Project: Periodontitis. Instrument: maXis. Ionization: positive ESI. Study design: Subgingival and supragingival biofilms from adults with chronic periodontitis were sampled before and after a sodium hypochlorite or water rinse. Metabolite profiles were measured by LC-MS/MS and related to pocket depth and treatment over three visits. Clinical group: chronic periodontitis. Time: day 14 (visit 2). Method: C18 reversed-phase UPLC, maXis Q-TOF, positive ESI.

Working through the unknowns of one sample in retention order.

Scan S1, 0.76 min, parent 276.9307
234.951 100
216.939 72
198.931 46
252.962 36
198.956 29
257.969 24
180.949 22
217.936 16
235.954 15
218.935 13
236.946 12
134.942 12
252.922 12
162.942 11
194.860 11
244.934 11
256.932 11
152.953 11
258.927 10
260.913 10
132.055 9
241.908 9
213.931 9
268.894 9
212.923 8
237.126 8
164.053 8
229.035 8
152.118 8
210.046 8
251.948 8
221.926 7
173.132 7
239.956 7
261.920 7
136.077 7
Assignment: Reads as inorganic or metal-containing ion.

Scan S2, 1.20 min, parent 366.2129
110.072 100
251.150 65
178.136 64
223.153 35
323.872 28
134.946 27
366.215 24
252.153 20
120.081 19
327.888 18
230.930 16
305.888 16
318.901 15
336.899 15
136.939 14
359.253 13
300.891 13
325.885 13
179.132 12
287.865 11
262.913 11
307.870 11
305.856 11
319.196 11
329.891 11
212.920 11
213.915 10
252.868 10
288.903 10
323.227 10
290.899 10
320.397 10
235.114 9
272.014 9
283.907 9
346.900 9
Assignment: Candidate ion formulas, none certain: C16H32NO8+, score 0.22. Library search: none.

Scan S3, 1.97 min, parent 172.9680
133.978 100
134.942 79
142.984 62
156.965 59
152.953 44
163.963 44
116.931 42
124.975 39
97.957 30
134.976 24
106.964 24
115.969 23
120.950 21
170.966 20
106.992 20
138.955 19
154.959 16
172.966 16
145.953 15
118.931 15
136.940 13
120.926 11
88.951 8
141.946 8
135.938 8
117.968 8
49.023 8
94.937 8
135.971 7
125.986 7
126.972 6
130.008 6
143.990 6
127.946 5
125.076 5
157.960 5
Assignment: Reads as inorganic or metal-containing ion. A better scan would help confirm this.

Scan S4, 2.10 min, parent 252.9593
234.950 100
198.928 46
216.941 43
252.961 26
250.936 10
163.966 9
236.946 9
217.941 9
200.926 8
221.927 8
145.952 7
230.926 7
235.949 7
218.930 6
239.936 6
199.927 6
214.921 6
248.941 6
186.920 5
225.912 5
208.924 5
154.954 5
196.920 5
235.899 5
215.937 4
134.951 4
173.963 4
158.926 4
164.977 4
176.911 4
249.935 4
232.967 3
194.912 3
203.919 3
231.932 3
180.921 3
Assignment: Reads as inorganic or metal-containing ion.

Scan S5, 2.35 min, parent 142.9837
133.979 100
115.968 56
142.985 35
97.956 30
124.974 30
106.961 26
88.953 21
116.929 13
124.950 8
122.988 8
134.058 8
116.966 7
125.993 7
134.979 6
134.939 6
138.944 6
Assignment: Reads as inorganic or metal-containing ion.

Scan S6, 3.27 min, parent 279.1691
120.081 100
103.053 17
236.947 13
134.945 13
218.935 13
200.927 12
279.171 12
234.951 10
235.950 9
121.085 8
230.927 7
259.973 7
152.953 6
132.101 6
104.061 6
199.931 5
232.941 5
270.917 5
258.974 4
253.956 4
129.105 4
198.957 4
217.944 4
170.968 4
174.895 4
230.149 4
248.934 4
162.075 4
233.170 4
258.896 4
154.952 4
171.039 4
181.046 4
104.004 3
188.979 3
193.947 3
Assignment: [M+H]+ of C15H22N2O3; a weak lead is Phenylalanylisoleucine, CCC(C)C(NC(=O)C(N)Cc1ccccc1)C(=O)O or something close to it. Likely class: Carboxylic acids and derivatives.
Fragment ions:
  103.053: C8H7+
  120.081: C8H10N+
  132.101: C6H14NO2+
  279.171: C15H23N2O3+ (precursor)
Chance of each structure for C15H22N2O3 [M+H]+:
  7% Phenylalanylisoleucine, CCC(C)C(NC(=O)C(N)Cc1ccccc1)C(=O)O
  6% H-Phe-Leu-OH, CC(C)CC(NC(=O)C(N)Cc1ccccc1)C(=O)O
  87% not listed

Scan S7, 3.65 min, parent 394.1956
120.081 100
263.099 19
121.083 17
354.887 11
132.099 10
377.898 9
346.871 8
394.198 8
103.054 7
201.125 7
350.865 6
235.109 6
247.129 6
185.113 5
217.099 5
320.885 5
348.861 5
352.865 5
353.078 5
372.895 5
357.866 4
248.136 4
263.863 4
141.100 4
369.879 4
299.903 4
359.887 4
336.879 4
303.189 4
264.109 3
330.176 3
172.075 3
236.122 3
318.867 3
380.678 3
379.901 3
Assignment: Ion formula probably C19H28N3O6+. This spectrum alone may not be enough to confirm it.
Fragment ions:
  103.054: C8H7+
  120.081: C8H10N+
  201.125: C9H17N2O3+
  235.109: C12H15N2O3+
  247.129: C10H19N2O5+
  394.198: C19H28N3O6+ (precursor)

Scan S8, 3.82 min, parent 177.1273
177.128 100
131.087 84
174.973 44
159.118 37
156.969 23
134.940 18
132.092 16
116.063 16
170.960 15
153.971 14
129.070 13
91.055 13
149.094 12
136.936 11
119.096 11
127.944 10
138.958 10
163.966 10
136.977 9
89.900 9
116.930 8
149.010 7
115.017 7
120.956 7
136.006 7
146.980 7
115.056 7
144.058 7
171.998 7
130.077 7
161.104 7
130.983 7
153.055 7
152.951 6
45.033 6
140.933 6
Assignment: Ion formula probably C12H17O+.
